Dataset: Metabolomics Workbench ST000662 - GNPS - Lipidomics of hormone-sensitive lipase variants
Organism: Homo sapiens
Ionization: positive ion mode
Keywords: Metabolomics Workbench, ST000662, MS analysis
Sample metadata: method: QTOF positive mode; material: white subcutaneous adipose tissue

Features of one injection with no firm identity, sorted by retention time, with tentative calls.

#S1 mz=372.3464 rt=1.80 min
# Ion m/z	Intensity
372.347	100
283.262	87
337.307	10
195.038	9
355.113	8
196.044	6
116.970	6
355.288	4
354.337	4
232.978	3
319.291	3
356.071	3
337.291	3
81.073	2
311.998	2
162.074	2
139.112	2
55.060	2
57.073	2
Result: Formula candidates: C22H46NO3+ (31% of fragment height). The first would be C22H45NO3 as [M+H]+. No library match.

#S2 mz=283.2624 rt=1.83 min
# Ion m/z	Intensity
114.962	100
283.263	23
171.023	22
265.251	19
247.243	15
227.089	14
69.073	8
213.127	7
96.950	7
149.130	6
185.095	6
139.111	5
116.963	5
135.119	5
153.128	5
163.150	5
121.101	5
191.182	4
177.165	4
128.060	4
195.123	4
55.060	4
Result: Neutral losses: 2 H2O to 247.243. Composition C18H35O2+; not identified further. Much of the strong signal is not assigned to this ion.

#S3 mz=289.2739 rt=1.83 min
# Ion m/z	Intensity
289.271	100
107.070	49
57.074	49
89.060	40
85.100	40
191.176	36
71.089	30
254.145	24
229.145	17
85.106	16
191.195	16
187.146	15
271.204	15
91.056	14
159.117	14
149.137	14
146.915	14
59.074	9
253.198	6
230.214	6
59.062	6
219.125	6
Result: By mass alone: 107.070 C4H11O3+, 89.060 C4H9O2+. Often a marker: 89.060 (polyethylene glycol unit); isomers are possible. No formula scored well. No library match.

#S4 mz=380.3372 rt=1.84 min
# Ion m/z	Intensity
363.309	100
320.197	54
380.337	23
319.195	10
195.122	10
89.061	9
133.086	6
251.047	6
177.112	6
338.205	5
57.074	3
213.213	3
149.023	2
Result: [M+NH4]+ of C20H42O5; probably 3,6,9,12-Tetraoxatetracosan-1-ol, CCCCCCCCCCCCOCCOCCOCCOCCO or a near isomer. Likely class: Organooxygen compounds. (p = 0.74).
Structure candidates for C20H42O5 [M+NH4]+, most likely first: 3,6,9,12-Tetraoxatetracosan-1-ol, CCCCCCCCCCCCOCCOCCOCCOCCO: 74%; 2-[2-[2-[2-(3-methylundecoxy)ethoxy]ethoxy]ethoxy]ethanol, CCCCCCCCC(C)CCOCCOCCOCCOCCO: 4%; other: 22%

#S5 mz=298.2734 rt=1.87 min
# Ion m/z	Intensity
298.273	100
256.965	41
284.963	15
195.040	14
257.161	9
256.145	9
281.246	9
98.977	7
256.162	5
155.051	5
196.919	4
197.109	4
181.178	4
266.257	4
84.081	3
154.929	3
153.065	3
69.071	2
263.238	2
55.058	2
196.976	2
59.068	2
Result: Composition C18H36NO2+; not identified further.

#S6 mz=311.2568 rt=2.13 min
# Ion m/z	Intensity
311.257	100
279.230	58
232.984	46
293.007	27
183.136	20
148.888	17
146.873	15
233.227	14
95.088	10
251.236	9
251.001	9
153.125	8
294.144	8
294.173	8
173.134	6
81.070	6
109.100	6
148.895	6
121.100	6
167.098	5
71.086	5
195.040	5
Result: Neutral losses: C2H4O2 to 251.236. Ion formula probably C19H35O3+.

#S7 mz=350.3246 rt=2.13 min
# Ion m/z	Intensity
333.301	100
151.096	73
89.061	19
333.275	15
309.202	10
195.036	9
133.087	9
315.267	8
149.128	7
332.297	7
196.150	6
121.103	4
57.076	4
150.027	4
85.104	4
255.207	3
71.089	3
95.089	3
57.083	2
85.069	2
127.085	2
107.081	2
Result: Ion formula probably C19H44NO4+. (p = 0.77).
Structure candidates for C19H40O4 [M+NH4]+, most likely first: 2-[2-(2-tridecoxyethoxy)ethoxy]ethanol, CCCCCCCCCCCCCOCCOCCOCCO: 17%; 2-[2-[2-(11-methyldodecoxy)ethoxy]ethoxy]ethanol, CC(C)CCCCCCCCCCOCCOCCOCCO: 5%; other: 78%

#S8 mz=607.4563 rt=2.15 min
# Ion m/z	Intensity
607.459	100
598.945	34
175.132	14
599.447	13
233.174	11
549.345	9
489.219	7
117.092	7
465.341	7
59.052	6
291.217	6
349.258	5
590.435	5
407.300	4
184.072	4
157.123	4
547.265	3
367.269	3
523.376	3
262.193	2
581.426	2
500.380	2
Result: By mass alone: 117.092 C6H13O2+. No formula scored well. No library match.

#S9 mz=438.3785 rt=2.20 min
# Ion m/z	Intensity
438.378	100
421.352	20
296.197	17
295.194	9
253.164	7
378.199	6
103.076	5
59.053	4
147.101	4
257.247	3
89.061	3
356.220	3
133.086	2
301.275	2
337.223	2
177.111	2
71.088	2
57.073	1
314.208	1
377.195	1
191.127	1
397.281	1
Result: Neutral losses: NH3 to 421.352. Composition C23H52NO6+; not identified further. A better scan would help confirm this.

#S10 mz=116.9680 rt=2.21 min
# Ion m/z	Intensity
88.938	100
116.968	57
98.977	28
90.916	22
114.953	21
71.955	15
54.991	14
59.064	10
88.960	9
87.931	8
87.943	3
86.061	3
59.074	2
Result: Reads as inorganic or metal-containing ion. (p = 0.80)

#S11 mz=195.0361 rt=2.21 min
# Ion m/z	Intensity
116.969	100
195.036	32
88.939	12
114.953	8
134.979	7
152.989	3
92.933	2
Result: Reads as inorganic or metal-containing ion. (p = 0.80)

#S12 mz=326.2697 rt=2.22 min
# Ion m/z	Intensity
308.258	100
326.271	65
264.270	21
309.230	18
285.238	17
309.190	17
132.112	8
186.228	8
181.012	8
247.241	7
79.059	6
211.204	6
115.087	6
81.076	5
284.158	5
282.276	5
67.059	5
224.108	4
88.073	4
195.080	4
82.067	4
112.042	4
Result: Ion formula probably C19H36NO3+. (p = 0.67)

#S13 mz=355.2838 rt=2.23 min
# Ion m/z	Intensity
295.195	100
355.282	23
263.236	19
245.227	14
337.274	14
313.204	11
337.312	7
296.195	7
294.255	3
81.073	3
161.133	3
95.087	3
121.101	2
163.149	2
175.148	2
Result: Neutral losses: H2O to 337.274. Composition C21H39O4+; not identified further. A better scan would help confirm this. Much of the strong signal is not assigned to this ion.

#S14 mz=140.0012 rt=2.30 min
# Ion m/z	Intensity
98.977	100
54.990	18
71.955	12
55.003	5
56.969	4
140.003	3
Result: Reads as inorganic or metal-containing ion. (p = 0.80)

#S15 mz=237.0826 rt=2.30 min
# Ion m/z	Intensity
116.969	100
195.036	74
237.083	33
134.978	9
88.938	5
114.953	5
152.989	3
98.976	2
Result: Likely calcium adduct ion: CaC8H21O3S+. (p = 0.93)

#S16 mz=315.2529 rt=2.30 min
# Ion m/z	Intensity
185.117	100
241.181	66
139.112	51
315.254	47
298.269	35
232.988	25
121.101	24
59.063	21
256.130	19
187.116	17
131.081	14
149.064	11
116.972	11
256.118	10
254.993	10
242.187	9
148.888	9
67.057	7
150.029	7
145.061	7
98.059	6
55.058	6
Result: [M+H]+ of C18H34O4; probably Dibutyl sebacate, CCCCOC(=O)CCCCCCCCC(=O)OCCCC or a near isomer. Likely class: Fatty Acyls. (p = 0.89).
Structure candidates for C18H34O4 [M+H]+, most likely first: Dibutyl sebacate, CCCCOC(=O)CCCCCCCCC(=O)OCCCC: 38%; dibutyl 2-ethyloctanedioate, CCCCOC(=O)CCCCCC(CC)C(=O)OCCCC: 4%; 10-octoxy-10-oxodecanoic acid, CCCCCCCCOC(=O)CCCCCCCCC(=O)O: 3%; other: 55%

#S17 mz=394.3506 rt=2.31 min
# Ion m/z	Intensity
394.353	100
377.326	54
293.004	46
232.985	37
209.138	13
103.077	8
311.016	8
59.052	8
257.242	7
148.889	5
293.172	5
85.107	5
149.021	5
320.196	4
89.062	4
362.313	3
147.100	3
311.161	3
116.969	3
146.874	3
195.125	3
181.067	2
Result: Neutral losses: NH3 to 377.326. Tentatively 1-[2-[2-[2-(2-methoxyethoxy)ethoxy]ethoxy]ethoxy]dodecane, CCCCCCCCCCCCOCCOCCOCCOCCOC or a related isomer (C21H44O5, [M+NH4]+).

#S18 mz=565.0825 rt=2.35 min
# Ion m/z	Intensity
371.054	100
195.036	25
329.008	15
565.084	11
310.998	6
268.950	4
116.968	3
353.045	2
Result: Formula candidates: C27H22N2O8PS+ (100% of fragment height). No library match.

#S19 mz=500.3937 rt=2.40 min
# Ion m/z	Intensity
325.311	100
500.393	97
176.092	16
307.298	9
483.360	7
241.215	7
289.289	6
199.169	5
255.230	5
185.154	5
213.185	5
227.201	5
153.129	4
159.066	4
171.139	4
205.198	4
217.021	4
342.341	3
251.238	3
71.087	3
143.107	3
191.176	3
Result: Formula candidates: C28H54NO6+ (73% of fragment height). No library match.

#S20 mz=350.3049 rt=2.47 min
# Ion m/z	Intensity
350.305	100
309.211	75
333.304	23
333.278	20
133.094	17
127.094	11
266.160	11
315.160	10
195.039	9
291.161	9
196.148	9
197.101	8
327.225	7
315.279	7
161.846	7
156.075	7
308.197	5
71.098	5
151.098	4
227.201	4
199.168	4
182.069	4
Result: Neutral losses: NH3 to 333.278. Ion formula probably C22H40NO2+.

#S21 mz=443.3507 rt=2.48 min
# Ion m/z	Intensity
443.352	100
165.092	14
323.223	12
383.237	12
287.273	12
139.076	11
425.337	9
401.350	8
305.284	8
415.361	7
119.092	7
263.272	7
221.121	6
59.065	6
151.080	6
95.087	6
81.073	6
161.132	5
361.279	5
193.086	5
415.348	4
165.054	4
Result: Composition C29H47O3+; not identified further.

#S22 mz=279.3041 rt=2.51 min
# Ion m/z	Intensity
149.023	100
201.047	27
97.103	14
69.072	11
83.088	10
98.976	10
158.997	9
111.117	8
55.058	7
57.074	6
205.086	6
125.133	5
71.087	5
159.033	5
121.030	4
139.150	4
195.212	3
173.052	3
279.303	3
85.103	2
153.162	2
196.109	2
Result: Composition C20H39+; not identified further. Much of the strong signal is not assigned to this ion.
